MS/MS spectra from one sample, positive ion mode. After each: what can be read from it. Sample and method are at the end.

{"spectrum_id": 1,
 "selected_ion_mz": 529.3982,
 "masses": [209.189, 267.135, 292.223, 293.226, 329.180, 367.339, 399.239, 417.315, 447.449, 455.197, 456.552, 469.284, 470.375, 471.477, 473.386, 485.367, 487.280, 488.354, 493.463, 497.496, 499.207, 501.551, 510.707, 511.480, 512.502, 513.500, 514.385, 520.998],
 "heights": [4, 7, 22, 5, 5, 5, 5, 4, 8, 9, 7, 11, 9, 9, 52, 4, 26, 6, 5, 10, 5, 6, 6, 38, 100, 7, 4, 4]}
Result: Ion formula probably C32H53N2O4+. Much of the strong signal is not assigned to this ion. Retention time: 32.7 min.

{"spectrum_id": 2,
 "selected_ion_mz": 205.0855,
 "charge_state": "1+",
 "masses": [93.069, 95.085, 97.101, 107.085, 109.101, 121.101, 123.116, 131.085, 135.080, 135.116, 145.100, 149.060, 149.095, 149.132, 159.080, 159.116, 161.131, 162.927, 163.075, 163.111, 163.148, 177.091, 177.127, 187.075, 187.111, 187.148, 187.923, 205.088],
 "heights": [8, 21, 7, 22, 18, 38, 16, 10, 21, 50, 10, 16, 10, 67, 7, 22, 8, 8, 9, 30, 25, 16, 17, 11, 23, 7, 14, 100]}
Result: The ion is C12H13O3+. This scan alone may not settle the call. Retention time: 32.8 min.

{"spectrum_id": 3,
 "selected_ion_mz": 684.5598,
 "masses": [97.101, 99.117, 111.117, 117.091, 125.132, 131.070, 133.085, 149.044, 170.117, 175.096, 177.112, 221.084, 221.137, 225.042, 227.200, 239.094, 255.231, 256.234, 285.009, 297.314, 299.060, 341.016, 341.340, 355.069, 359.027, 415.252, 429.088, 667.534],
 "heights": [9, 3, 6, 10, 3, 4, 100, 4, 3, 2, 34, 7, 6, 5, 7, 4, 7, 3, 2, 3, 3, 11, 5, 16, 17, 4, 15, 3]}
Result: Reads as siloxane background ion. Retention time: 32.9 min.

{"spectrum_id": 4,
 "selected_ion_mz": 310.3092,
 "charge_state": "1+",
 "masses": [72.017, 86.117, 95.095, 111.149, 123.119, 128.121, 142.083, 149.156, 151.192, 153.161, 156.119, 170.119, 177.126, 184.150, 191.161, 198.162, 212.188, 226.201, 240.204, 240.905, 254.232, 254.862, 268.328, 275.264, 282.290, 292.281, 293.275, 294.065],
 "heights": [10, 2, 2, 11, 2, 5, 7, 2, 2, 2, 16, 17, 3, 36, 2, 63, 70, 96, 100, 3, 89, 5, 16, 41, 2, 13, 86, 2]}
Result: Ion formula probably C20H40NO+. This scan alone may not settle the call. Much of the strong signal is not assigned to this ion. Retention time: 33.0 min.

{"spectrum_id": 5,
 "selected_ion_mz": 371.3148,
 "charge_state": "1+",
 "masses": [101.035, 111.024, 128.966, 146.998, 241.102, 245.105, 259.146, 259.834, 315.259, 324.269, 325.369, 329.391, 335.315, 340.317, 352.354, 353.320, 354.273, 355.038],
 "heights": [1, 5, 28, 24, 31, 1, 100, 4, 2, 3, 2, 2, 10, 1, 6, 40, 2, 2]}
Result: The ion is C22H43O4+. This scan alone may not settle the call. Much of the strong signal is not assigned to this ion. Retention time: 33.1 min.

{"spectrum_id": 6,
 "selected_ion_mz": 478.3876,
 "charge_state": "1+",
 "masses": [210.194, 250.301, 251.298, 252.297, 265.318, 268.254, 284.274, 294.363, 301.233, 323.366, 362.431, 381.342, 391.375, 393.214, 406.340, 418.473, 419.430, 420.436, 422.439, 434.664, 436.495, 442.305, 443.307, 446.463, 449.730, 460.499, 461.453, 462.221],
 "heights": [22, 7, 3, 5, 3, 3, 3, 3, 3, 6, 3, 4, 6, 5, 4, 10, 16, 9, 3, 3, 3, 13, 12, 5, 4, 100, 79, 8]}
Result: Ion formula probably C29H52NO4+. This scan alone may not settle the call. Much of the strong signal is not assigned to this ion. Retention time: 33.1 min.

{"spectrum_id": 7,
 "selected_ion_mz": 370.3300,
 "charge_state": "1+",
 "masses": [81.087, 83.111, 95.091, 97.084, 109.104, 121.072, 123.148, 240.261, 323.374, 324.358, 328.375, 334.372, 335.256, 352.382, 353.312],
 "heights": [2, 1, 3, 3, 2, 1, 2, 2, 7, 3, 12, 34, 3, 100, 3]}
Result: The ion is C22H44NO3+. This scan alone may not settle the call. Much of the strong signal is not assigned to this ion. Retention time: 33.2 min.

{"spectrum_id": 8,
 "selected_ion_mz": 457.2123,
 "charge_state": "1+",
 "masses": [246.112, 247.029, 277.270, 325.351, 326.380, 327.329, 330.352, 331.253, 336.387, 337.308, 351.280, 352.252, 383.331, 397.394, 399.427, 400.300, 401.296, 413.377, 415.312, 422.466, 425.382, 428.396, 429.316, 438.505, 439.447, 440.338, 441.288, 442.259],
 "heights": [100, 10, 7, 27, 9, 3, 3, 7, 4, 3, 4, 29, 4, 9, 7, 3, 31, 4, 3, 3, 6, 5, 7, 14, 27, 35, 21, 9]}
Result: Ion formula probably C29H25N6+. This scan alone may not settle the call. Much of the strong signal is not assigned to this ion. Retention time: 33.4 min.

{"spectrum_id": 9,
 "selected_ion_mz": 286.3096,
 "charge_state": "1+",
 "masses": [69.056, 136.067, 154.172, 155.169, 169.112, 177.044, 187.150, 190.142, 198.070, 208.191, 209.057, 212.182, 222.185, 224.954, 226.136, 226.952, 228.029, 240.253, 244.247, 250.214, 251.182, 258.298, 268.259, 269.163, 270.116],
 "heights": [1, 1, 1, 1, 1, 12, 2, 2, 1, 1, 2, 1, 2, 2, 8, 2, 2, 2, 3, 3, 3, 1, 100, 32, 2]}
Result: Ion formula probably C18H40NO+. Much of the strong signal is not assigned to this ion. Retention time: 33.5 min.

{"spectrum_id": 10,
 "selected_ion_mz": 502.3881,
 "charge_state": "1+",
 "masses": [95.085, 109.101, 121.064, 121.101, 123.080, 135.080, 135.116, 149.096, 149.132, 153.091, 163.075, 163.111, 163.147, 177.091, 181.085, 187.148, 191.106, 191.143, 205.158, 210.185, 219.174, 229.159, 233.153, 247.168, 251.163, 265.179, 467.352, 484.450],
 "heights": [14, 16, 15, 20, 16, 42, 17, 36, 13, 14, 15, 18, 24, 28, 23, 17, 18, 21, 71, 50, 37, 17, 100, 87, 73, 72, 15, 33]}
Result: Neutral losses: H2O + NH3 to 467.352. Formula candidates: C31H52NO4+ (score 0.80, explains 95%). Under C31H52NO4+: peaks explained: 467.352 C31H47O3+, 265.179 C16H25O3+, 251.163 C15H23O3+, 247.168 C16H23O2+, 233.153 C15H21O2+, 229.159 C16H21O+, 219.174 C15H23O+, 210.185 C13H24NO+, 205.158 C14H21O+, 191.143 C13H19O+, 191.106 C12H15O2+, 187.148 C14H19+, 181.085 C10H13O3+, 177.091 C11H13O2+, 163.147 C12H19+, 163.111 C11H15O+, 163.075 C10H11O2+, 153.091 C9H13O2+, 149.132 C11H17+, 149.096 C10H13O+, 135.116 C10H15+, 135.080 C9H11O+, 123.080 C8H11O+, 121.101 C9H13+, 121.064 C8H9O+, 109.101 C8H13+, 95.085 C7H11+. Retention time: 33.5 min.

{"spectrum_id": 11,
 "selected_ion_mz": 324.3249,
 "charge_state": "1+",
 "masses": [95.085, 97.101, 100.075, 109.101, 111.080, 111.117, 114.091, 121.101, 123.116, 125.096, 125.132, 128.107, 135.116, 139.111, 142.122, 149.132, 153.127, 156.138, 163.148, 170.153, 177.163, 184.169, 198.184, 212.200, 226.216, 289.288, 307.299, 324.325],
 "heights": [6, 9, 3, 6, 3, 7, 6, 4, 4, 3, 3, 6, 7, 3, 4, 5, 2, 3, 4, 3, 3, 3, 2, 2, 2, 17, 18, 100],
 "label": ["C7H11+", "C7H13+", "C5H10NO+", "C8H13+", "C7H11O+", "C8H15+", "C6H12NO+", "C9H13+", "C9H15+", "C8H13O+", "C9H17+", "C7H14NO+", "C10H15+", "C9H15O+", "C8H16NO+", "C11H17+", "C10H17O+", "C9H18NO+", "C12H19+", "C10H20NO+", "C13H21+", "C11H22NO+", "C12H24NO+", "C13H26NO+", "C14H28NO+", "C21H37+", "C21H39O+", "precursor"]}
Result: Likely formula C21H41NO ([M+H]+, ion C21H42NO+). Likely class: Fatty Acyls. Retention time: 33.6 min.

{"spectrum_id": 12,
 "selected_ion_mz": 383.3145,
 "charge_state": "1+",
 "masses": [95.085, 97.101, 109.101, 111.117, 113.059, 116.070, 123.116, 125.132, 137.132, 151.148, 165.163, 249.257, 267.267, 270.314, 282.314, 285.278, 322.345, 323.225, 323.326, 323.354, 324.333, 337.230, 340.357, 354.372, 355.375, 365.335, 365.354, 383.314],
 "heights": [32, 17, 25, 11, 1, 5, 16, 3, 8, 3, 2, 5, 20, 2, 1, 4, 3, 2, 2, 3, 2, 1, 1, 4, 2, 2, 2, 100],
 "label": ["C7H11+", "C7H13+", "C8H13+", "C8H15+", "C6H9O2+", "", "C9H15+", "C9H17+", "C10H17+", "C11H19+", "C12H21+", "C18H33+", "C18H35O+", "", "", "C18H37O2+", "", "", "", "", "", "", "", "", "", "", "", "precursor"]}
Result: Ion formula probably C23H43O4+. Retention time: 33.7 min.

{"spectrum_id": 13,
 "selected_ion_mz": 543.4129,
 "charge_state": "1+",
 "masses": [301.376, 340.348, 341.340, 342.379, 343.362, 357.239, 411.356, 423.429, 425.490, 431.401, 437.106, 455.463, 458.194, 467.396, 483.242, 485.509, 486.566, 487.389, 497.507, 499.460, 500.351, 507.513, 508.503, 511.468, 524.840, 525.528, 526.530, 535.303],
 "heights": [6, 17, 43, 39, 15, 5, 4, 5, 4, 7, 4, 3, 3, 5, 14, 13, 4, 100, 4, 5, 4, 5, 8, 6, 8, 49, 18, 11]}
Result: Ion formula probably C33H55N2O4+. Retention time: 33.8 min.

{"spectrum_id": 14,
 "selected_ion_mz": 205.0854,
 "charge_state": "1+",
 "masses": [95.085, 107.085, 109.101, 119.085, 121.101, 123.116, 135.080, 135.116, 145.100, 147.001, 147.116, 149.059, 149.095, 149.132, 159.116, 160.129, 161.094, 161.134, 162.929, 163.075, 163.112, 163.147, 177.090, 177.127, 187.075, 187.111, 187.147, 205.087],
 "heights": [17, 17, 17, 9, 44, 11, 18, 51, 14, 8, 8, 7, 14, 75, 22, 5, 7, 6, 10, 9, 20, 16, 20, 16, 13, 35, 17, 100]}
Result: The ion is C12H13O3+. Retention time: 33.9 min.

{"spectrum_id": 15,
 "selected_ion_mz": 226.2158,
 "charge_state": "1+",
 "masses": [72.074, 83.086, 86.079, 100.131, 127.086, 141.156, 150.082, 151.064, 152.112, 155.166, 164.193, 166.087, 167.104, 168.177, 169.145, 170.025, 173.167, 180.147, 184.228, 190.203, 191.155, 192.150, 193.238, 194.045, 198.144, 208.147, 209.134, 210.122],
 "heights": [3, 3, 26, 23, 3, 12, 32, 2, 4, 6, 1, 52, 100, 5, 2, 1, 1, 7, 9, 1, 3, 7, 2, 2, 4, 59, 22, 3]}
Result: Ion formula probably C14H28NO+. This scan alone may not settle the call. Much of the strong signal is not assigned to this ion. Retention time: 33.9 min.

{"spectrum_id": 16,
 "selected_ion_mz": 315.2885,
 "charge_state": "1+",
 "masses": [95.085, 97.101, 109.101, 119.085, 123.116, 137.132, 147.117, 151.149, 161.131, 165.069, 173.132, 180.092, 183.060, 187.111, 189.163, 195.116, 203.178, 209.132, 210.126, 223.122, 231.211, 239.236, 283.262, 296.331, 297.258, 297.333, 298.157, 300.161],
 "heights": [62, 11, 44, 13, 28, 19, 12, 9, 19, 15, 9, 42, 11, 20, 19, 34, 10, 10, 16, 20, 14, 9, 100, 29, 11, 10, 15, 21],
 "label": ["C7H11+", "C7H13+", "C8H13+", "C9H11+", "C9H15+", "C10H17+", "C11H15+", "", "C12H17+", "", "", "", "", "", "", "", "", "", "", "", "C17H27+", "C16H31O+", "C18H35O2+", "", "", "", "", ""]}
Result: Ion formula probably C19H39O3+. This scan alone may not settle the call. Retention time: 34.0 min.

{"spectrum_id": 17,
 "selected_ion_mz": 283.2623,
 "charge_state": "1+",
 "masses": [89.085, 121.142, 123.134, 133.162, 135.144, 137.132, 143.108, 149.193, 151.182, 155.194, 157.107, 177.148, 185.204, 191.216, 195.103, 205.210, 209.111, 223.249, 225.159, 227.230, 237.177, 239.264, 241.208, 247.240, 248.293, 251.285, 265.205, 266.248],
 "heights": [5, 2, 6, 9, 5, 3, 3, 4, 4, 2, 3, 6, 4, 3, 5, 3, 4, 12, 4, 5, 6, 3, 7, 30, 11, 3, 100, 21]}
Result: Ion formula probably C18H35O2+. This scan alone may not settle the call. Much of the strong signal is not assigned to this ion. Retention time: 34.1 min.

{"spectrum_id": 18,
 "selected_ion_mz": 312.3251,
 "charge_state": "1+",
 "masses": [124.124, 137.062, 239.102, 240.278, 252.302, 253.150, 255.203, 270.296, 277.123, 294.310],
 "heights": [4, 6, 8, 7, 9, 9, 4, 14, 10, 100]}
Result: Ion formula probably C20H42NO+. Retention time: 34.2 min.

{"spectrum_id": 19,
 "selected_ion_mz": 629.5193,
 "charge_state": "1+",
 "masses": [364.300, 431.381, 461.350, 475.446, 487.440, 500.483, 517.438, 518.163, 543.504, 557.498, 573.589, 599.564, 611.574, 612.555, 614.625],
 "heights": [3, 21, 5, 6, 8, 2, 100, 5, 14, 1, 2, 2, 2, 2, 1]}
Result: Reads as inorganic or metal-containing ion. This scan alone may not settle the call. Retention time: 34.2 min.

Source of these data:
Organism: Homo sapiens
Mass spectrometer: LTQ Orbitrap Velos
Preparation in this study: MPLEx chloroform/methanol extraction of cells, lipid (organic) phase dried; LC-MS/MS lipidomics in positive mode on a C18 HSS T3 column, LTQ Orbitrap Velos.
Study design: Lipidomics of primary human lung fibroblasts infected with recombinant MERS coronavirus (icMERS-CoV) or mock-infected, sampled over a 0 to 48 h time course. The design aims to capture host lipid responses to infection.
Sample metadata: time: 0 h; method: lipidomics LC-MS/MS, HSST3 column, positive mode; material: primary lung fibroblasts; treatment: icMERS-CoV infection
Dataset: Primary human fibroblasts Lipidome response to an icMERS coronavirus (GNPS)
